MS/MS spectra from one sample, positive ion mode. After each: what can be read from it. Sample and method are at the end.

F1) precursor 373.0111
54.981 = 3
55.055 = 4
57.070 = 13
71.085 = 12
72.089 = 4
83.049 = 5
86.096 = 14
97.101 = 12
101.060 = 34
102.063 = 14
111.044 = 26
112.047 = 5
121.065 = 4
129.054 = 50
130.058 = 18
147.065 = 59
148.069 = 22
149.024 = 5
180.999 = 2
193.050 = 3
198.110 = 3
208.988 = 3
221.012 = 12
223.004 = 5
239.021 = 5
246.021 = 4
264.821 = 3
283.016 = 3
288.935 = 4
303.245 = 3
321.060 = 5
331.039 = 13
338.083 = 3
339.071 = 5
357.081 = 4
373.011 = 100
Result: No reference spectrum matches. No formula scored well. Fragments with one fitting formula: 147.065 C6H11O4+, 129.054 C6H9O3+, 121.065 C8H9O+, 111.044 C6H7O2+, 101.060 C5H9O2+, 97.101 C7H13+, 86.096 C5H12N+, 83.049 C5H7O+, 71.085 C5H11+, 57.070 C4H9+, 55.055 C4H7+. RT 98 s.

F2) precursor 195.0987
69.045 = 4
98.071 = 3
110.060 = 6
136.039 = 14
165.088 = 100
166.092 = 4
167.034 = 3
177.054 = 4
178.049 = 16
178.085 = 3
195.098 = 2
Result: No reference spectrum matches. No formula scored well. Neutral losses: CH2O to 165.088. RT 98 s.

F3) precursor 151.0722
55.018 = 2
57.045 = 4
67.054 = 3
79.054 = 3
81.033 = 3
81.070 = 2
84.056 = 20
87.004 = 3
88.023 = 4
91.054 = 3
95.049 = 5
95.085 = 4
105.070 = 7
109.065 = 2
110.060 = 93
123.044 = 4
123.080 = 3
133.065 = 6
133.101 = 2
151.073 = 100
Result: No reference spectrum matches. No formula scored well. Fragments with one fitting formula: 110.060 C6H8NO+, 95.049 C6H7O+, 84.056 C3H6N3+. RT 99 s.

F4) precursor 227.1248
151.072 = 88
152.077 = 2
165.088 = 100 "C6H9N6+"
166.093 = 3
195.099 = 27 "C7H11N6O+"
197.114 = 5 "C7H13N6O+"
227.124 = 4 "precursor"
Result: Ion formula probably C8H15N6O2+. This ion alone may not settle the call. RT 99 s.

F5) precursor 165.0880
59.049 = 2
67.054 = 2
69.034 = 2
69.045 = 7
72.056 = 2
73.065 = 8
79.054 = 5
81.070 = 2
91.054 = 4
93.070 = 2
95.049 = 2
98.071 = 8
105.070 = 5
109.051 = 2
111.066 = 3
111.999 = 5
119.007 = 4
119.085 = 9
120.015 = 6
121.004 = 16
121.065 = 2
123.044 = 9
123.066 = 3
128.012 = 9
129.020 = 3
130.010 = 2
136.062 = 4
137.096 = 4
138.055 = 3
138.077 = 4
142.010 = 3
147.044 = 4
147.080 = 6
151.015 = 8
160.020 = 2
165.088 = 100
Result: Composition C6H9N6+; not identified further. This scan alone may not settle the call. RT 99 s.

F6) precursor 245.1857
69.070 = 3
86.096 = 100 "C5H12N+"
87.100 = 2
132.102 = 3
151.072 = 17
165.088 = 14
183.099 = 2
195.099 = 9
213.109 = 2
227.125 = 3
245.186 = 8 "precursor"
Result: [M+H]+ of C12H24N2O3; a weak lead is H-Leu-Ile-OH, CCC(C)C(NC(=O)C(N)CC(C)C)C(=O)O or something close to it. Likely class: Carboxylic acids and derivatives. RT 99 s.
Structure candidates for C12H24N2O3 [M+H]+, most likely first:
- Isoleucylisoleucine, CCC(C)C(N)C(=O)NC(C(=O)O)C(C)CC 9%
- H-Leu-Ile-OH, CCC(C)C(NC(=O)C(N)CC(C)C)C(=O)O 8%
- Leucylleucine, CC(C)CC(N)C(=O)NC(CC(C)C)C(=O)O 7%
- H-Ile-Leu-OH, CCC(C)C(N)C(=O)NC(CC(C)C)C(=O)O 5%
- none of these 71%

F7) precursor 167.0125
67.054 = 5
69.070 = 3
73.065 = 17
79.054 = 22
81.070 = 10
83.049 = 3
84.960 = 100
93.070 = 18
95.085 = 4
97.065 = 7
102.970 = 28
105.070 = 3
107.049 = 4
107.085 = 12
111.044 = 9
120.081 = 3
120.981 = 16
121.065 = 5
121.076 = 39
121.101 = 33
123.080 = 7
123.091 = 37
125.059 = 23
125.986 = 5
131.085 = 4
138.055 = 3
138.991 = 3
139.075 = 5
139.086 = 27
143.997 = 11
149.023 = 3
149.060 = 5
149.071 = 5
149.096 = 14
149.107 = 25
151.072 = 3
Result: Reads as inorganic or metal-containing ion. This scan alone may not settle the call. RT 102 s.

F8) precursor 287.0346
69.033 = 4 "C4H5O+"
86.096 = 3
113.060 = 79 "C6H9O2+"
116.070 = 6 "C5H10NO2+"
118.065 = 63 "C8H8N+"
119.068 = 3
130.065 = 6 "C9H8N+"
133.076 = 2
134.084 = 8
142.086 = 4 "C7H12NO2+"
143.118 = 3
145.076 = 5 "C9H9N2+"
155.060 = 7 "C10H7N2+"
160.075 = 6 "C10H10NO+"
162.079 = 5
166.042 = 7 "C9H9ClN+"
172.075 = 7 "C11H10NO+"
173.070 = 3 "C10H9N2O+"
176.094 = 8
177.102 = 14 "C10H13N2O+"
180.021 = 4 "C9H7ClNO+"
187.086 = 4 "C11H11N2O+"
191.037 = 14 "C10H8ClN2+"
203.002 = 4 "C9H9Cl2O+"
208.052 = 3
209.048 = 5 "C10H10ClN2O+"
221.012 = 12
227.013 = 13 "C10H9Cl2N2+"
227.997 = 4 "C10H8Cl2NO+"
233.047 = 8 "C12H10ClN2O+"
239.022 = 9
245.024 = 43 "C10H11Cl2N2O+"
246.029 = 3
269.023 = 19 "C12H11Cl2N2O+"
283.012 = 8
287.034 = 100 "precursor"
Result: Likely formula C12H12Cl2N2O2 ([M+H]+, ion C12H13Cl2N2O2+). RT 102 s.

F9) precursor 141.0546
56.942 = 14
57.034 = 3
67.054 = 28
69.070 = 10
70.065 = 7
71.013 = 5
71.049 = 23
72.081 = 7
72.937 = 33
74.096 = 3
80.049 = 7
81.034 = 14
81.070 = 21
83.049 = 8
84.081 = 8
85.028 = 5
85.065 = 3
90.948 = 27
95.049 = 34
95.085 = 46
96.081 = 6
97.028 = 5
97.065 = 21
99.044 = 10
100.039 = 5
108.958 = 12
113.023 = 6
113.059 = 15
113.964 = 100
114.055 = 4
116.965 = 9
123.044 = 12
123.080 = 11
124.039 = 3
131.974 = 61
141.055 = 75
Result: Ion formula probably C7H9O3+. RT 104 s.

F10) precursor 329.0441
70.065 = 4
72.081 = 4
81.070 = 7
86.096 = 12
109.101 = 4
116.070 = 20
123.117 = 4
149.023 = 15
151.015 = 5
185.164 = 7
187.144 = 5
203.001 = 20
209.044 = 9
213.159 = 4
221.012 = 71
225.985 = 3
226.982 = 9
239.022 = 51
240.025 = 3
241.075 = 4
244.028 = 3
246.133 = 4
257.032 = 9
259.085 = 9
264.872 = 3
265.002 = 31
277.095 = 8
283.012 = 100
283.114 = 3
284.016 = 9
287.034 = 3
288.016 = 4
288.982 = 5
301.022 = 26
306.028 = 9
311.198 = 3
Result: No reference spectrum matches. No formula scored well. Fragments with one fitting formula: 116.070 C5H10NO2+, 86.096 C5H12N+, 81.070 C6H9+. RT 105 s.

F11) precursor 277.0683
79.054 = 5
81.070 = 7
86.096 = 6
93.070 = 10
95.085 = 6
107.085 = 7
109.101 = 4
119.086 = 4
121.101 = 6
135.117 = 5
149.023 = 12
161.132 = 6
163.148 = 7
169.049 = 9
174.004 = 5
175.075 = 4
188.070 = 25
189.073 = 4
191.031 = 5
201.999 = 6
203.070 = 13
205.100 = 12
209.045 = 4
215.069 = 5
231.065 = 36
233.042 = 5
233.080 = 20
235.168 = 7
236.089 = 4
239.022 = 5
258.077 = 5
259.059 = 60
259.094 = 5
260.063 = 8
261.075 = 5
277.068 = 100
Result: Ion formula probably C12H14NaO6+. This ion alone may not settle the call. RT 106 s.

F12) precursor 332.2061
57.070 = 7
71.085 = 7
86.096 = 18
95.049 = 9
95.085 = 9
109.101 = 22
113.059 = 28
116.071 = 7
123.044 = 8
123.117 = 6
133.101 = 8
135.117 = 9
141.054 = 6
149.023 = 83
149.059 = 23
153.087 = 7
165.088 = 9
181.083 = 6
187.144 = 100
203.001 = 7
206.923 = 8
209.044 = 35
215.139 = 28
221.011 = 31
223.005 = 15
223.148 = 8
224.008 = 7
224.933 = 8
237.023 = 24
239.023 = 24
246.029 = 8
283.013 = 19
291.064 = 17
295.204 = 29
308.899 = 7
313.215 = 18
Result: Ion formula probably C16H30NO6+. This scan alone may not settle the call. Some main peaks are unassigned, so the spectrum may be mixed. RT 107 s.

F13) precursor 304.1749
69.033 = 4
113.059 = 100 "C6H9O2+"
114.063 = 3
130.065 = 3
131.068 = 4
191.070 = 3
193.049 = 5
210.037 = 5
218.973 = 3
219.065 = 20
221.044 = 16
236.984 = 4
238.963 = 15
243.065 = 2
245.044 = 2
246.052 = 7
256.974 = 18
260.089 = 7
263.055 = 14
280.974 = 6
287.056 = 2
298.984 = 12
Result: [M+NH4]+ of C14H22O6; best candidate, uncertain: C=C(C)C(=O)OCCOCCOCCOC(=O)C(=C)C. Likely class: Carboxylic acids and derivatives. RT 108 s.
Structure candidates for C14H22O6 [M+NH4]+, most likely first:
- C=C(C)C(=O)OCCOCCOCCOC(=O)C(=C)C 62%
- none of these 38%

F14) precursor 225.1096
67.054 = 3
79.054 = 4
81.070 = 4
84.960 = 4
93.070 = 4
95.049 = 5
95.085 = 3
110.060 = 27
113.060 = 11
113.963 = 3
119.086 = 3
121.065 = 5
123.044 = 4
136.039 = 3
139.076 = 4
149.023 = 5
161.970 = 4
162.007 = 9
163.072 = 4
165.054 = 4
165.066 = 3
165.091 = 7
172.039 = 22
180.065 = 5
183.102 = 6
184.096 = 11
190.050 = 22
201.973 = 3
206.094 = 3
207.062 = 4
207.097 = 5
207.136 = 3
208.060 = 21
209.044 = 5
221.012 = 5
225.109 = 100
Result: Ion formula probably C10H18NaO4+. This scan alone may not settle the call. RT 108 s.

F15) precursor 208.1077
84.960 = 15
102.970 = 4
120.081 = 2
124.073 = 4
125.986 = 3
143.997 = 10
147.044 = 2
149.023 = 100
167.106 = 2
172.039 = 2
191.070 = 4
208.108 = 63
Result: Composition C10H14N3O2+; not identified further. This ion alone may not settle the call. RT 108 s.

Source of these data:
Organism or sample type: Alternaria
MS platform: Q Exactive
Material: fungal culture extract
Time: 3 weeks
Method: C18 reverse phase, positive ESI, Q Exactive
Extract: ethyl acetate
Dataset: Chemical and Genetic Fungal Diversity
Tags: LCMS, ALTERNARIA
